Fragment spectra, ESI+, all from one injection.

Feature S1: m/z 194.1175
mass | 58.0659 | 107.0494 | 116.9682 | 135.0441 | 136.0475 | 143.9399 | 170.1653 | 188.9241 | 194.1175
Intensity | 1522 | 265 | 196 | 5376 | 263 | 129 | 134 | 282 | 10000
ion | C3H8N+ | C7H7O+ (C4H9NO lost) | - | C8H7O2+ (C3H9N lost) | - | - | - | - | precursor
Interpretation: Tentatively (4-carboxyphenyl)methyl-trimethylazanium, C[N+](C)(C)Cc1ccc(C(=O)O)cc1 (C11H16NO2, [M]+). Elutes at 3 s.
Possible structures for C11H16NO2 [M]+ (probability): (4-carboxyphenyl)methyl-trimethylazanium, C[N+](C)(C)Cc1ccc(C(=O)O)cc1 (0.57); (3-carboxyphenyl)methyl-trimethylazanium, C[N+](C)(C)Cc1cccc(C(=O)O)c1 (0.06); not listed (0.37)

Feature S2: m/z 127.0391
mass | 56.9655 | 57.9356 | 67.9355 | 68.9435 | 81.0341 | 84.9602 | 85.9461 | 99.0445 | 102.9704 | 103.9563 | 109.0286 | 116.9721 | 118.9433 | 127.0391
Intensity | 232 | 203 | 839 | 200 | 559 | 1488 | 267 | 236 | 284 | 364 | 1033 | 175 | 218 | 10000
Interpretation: The ion is C6H7O3+. This ion alone may not settle the call. Elutes at 3 s.

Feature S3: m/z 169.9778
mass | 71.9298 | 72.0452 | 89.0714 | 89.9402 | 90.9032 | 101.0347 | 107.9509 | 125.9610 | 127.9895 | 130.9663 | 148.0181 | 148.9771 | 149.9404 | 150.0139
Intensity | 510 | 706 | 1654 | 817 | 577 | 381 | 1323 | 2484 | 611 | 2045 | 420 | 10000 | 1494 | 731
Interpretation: Reads as inorganic or metal-containing ion. Elutes at 4 s.

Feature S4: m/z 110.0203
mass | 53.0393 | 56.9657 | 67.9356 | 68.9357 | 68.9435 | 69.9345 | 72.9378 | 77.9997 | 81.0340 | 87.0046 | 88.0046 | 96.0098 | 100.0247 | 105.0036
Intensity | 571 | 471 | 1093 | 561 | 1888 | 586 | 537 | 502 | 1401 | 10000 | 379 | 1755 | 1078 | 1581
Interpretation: Probably not a sample metabolite as such: magnesium adduct ion, MgC2H4N3O+. This scan alone may not settle the call. Elutes at 6 s.

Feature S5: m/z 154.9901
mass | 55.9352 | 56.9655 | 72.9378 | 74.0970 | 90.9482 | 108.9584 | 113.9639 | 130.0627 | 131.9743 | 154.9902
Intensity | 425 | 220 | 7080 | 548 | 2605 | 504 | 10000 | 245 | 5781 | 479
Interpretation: Reads as inorganic or metal-containing ion. Elutes at 10 s.

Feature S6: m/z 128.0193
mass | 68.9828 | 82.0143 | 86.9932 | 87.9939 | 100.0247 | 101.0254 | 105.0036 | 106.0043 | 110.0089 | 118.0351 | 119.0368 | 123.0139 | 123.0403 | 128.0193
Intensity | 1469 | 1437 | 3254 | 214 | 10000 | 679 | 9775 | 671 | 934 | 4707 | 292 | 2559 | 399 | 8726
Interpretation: Probably not a sample metabolite as such: magnesium adduct ion, MgC3H6NO3+. Elutes at 13 s.

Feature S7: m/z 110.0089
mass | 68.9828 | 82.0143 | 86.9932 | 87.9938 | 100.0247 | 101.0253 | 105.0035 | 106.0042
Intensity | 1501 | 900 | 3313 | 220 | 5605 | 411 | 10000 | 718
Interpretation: Probably not a sample metabolite as such: magnesium adduct ion, MgC3H4NO2+. Elutes at 14 s.

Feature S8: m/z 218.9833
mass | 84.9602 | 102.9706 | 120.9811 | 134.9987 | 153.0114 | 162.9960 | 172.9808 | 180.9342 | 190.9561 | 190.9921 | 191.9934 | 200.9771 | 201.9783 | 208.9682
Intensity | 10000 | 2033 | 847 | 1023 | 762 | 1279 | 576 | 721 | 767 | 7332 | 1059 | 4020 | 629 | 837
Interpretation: Probably not a sample metabolite as such: calcium adduct ion, CaC8H5NO4+. Elutes at 14 s.

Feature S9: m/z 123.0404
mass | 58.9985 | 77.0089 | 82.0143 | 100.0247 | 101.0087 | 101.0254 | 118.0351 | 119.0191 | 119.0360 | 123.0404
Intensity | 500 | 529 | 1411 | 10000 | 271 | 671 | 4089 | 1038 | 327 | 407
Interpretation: Probably not a sample metabolite as such: magnesium adduct ion, MgC4H7N2O+. Elutes at 14 s.

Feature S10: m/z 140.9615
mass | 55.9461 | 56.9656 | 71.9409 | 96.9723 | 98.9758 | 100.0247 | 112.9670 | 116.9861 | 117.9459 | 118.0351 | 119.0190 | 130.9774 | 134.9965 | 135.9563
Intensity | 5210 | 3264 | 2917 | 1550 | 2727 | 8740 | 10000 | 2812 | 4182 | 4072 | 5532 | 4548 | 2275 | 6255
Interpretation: Reads as inorganic or metal-containing ion. Elutes at 15 s.

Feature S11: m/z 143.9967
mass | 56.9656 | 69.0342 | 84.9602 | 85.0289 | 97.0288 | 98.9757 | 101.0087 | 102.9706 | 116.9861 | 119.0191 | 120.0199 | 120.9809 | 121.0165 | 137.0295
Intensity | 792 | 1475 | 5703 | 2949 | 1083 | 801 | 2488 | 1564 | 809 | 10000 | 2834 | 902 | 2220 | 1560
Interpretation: Probably not a sample metabolite as such: magnesium adduct ion, MgC3H6NO2S+. Elutes at 15 s.

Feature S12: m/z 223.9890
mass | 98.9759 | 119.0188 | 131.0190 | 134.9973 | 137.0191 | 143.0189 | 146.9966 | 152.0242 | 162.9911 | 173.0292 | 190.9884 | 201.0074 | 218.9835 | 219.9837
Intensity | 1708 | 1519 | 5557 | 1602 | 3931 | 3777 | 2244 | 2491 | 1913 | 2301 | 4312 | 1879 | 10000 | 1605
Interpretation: No confident match or formula. Elutes at 15 s.

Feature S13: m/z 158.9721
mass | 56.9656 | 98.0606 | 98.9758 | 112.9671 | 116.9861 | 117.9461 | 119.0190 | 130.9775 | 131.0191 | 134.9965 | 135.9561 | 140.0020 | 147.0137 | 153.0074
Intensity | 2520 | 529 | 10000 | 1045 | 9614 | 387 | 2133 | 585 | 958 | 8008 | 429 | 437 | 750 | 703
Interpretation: Reads as inorganic or metal-containing ion. Elutes at 15 s.

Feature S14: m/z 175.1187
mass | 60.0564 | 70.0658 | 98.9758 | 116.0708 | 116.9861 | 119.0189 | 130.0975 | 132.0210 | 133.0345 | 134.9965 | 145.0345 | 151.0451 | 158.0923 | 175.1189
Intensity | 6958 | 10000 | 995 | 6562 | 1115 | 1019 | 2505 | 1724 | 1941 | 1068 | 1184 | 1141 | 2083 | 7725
ion | - | C4H8N+ | - | C5H10NO2+ (*CCCC(N)C(=O)O) | - | - | C5H12N3O+ (CH3NO lost) | - | - | - | - | - | C6H12N3O2+ (NH3 lost) | precursor
Interpretation: Likely Arginine, NC(N)=NCCCC(N)C(=O)O (C6H14N4O2, [M+H]+). Likely class: Carboxylic acids and derivatives. Elutes at 16 s.
Possible structures for C6H14N4O2 [M+H]+ (probability): Arginine, NC(N)=NCCCC(N)C(=O)O (0.84); not listed (0.16)

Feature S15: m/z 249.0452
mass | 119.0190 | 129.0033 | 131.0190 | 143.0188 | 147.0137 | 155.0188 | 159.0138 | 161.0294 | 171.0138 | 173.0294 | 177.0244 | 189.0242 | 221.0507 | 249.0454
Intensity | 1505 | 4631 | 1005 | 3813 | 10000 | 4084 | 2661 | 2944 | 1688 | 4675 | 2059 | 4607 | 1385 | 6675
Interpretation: Neutral losses: CO to 221.0507, C2H4O2 to 189.0242. Elutes at 16 s.

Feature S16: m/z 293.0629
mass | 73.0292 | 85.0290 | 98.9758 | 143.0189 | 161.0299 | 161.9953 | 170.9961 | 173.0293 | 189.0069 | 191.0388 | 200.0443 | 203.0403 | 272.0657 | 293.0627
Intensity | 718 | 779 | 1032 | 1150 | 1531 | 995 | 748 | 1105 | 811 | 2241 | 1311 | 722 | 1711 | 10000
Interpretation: Reads as metal adduct ion. Elutes at 17 s.

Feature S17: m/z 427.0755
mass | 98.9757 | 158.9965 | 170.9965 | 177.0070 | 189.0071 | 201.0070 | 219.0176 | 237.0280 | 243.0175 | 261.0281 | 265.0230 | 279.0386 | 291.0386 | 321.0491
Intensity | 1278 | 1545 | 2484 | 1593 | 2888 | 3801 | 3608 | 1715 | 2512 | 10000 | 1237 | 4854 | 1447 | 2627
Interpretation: Neutral losses: C6H10O5 to 265.0230. Elutes at 17 s.

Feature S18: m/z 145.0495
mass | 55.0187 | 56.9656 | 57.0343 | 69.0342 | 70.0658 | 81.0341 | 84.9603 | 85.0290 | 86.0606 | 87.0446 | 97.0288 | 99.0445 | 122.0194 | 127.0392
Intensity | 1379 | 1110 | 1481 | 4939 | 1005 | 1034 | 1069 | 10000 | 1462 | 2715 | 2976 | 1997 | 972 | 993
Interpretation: Neutral losses: CH2O2 to 99.0445, C2H4O2 to 85.0290, CH2O2 + H2O to 81.0341. Small ions: 127.0392 C6H7O3+, 99.0445 C5H7O2+, 97.0288 C5H5O2+, 87.0446 C4H7O2+, 85.0290 C4H5O2+, 81.0341 C5H5O+. Elutes at 21 s.

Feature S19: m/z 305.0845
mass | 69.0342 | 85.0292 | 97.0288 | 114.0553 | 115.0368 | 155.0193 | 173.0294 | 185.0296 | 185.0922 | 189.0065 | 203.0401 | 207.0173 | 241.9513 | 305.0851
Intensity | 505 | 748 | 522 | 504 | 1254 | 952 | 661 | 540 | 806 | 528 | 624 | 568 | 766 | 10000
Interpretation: Small ions: 114.0553 C5H8NO2+, 97.0288 C5H5O2+. Elutes at 21 s.

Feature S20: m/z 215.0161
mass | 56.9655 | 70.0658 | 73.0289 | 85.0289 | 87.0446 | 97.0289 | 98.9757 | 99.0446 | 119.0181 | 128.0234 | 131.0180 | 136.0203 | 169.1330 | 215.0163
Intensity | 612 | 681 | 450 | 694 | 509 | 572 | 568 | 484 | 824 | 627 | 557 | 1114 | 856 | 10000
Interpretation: Small ions: 87.0446 C4H7O2+, 85.0289 C4H5O2+, 73.0289 C3H5O2+. Elutes at 22 s.

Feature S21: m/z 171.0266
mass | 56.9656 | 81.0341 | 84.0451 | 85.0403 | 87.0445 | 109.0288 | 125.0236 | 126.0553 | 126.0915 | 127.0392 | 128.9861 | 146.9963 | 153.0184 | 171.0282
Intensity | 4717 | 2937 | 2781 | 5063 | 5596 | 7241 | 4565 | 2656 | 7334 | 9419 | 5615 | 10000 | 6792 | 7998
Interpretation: Best ion formula, uncertain: C5H8NaO5+. The call may need more than this one scan. Much of the strong signal is not assigned to this ion. Elutes at 24 s.

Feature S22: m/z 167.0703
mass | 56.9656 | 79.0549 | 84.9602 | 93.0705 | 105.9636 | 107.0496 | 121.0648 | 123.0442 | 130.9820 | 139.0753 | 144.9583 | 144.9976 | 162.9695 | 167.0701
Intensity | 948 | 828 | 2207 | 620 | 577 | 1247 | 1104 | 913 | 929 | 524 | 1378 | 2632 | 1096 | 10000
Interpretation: Neutral losses: CO to 139.0753, CH2O2 to 121.0648, C2H4O2 to 107.0496, C2H2O3 to 93.0705. Small ions: 123.0442 C7H7O2+, 121.0648 C8H9O+, 107.0496 C7H7O+, 93.0705 C7H9+. Elutes at 25 s.

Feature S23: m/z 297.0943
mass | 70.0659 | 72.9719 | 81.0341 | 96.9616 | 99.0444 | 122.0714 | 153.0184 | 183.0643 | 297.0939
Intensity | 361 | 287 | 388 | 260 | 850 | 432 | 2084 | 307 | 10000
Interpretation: Tentative formulas, best first: C10H13N6O5+, score 0.60. If right, neutral C10H12N6O5, [M+H]+. Assuming C10H13N6O5+: main product ions: 122.0714 C6H8N3+, 99.0444 C5H7O2+, 81.0341 C5H5O+, 70.0659 C4H8N+. Elutes at 26 s.

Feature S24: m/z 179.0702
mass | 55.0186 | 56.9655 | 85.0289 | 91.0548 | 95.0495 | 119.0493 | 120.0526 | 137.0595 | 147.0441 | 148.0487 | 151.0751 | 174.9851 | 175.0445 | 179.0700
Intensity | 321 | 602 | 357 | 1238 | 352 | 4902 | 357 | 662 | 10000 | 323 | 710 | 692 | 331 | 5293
ion | - | - | - | C7H7+ (C3H4O3 lost) | - | C8H7O+ (C2H4O2 lost) | - | C8H9O2+ (C2H2O lost) | C9H7O2+ (CH4O lost) | - | C9H11O2+ (CO lost) | - | - | precursor
Interpretation: Likely Methyl 4-hydroxycinnamate, COC(=O)C=Cc1ccc(O)cc1 or a close isomer (C10H10O3, [M+H]+). Likely class: Cinnamic acids and derivatives. Elutes at 26 s.
Possible structures for C10H10O3 [M+H]+ (probability): Methyl 4-hydroxycinnamate, COC(=O)C=Cc1ccc(O)cc1 (0.32); methyl (2E)-3-(3-hydroxyphenyl)acrylate, COC(=O)C=Cc1cccc(O)c1 (0.04); not listed (0.64)

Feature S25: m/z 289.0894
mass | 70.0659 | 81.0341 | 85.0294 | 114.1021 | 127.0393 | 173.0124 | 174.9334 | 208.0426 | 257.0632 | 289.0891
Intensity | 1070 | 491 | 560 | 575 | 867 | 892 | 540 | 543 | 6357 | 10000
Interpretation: Neutral losses: CH4O to 257.0632. Small ions: 127.0393 C6H7O3+, 81.0341 C5H5O+. Elutes at 26 s.

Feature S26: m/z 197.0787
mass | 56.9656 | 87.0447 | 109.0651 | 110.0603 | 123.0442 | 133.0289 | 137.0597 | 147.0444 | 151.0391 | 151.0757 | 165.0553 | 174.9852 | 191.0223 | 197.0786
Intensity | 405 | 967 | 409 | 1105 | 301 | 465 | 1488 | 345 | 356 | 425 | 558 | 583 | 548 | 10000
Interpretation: Best ion formula, uncertain: C8H14NaO4+. The call may need more than this one scan. Elutes at 27 s.

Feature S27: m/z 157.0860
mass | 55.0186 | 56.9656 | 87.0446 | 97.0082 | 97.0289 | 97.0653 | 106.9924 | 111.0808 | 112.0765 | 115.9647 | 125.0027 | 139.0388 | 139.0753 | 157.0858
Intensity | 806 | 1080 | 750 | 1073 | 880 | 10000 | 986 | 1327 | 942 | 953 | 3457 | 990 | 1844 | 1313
ion | C3H3O+ | - | C4H7O2+ (C4H6O lost) | - | C5H5O2+ (C3H8O lost) | C6H9O+ (C2H4O2 lost) | - | C7H11O+ (CH2O2 lost) | - | - | - | - | C8H11O2+ (H2O lost) | precursor
Interpretation: C8H13O3+; most likely C8H12O3 as [M+H]+. No structure assigned. This scan alone may not settle the call. Elutes at 27 s.
Possible structures for C8H12O3 [M+H]+ (probability): 6-(2-oxopropyl)oxan-2-one, CC(=O)CC1CCCC(=O)O1 (0.13); 5-butanoyloxolan-2-one, CCCC(=O)C1CCC(=O)O1 (0.07); 3-(3-oxobutyl)oxolan-2-one, CC(=O)CCC1CCOC1=O (0.03); not listed (0.77)

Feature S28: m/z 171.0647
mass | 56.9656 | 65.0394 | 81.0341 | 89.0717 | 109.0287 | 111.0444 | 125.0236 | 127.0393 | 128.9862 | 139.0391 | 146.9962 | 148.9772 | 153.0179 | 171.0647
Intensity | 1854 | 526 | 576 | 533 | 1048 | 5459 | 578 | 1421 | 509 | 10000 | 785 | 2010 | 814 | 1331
ion | - | C5H5+ | C5H5O+ (C3H6O3 lost) | - | C6H5O2+ (C2H6O2 lost) | C6H7O2+ (C2H4O2 lost) | C6H5O3+ (C2H6O lost) | C6H7O3+ (C2H4O lost) | - | C7H7O3+ (CH4O lost) | - | - | - | precursor
Interpretation: C8H11O4+; most likely C8H10O4 as [M+H]+. No structure assigned. Elutes at 28 s.

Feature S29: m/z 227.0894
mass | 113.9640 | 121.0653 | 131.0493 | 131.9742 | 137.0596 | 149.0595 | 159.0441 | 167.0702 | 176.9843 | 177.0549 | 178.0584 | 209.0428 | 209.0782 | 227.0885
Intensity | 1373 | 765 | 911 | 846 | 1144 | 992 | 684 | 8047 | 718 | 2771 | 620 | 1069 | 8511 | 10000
ion | - | C8H9O+ | C9H7O+ (H9NaO4 lost) | - | C8H9O2+ (CH7NaO3 lost) | C9H9O2+ (H7NaO3 lost) | - | C9H11O3+ (H5NaO2 lost) | - | - | - | - | C9H14NaO4+ (H2O lost) | precursor
Interpretation: C9H16NaO5+; most likely C9H16O5 as [M+Na]+. No structure assigned. This ion alone may not settle the call. Elutes at 29 s.

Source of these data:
Instrument: Q Exactive
Study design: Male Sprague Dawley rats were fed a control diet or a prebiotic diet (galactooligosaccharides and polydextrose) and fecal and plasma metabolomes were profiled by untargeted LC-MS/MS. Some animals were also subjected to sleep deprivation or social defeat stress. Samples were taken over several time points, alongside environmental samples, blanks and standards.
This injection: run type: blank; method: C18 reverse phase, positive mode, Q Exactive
Title: ONR Primary - Stool and Plasma
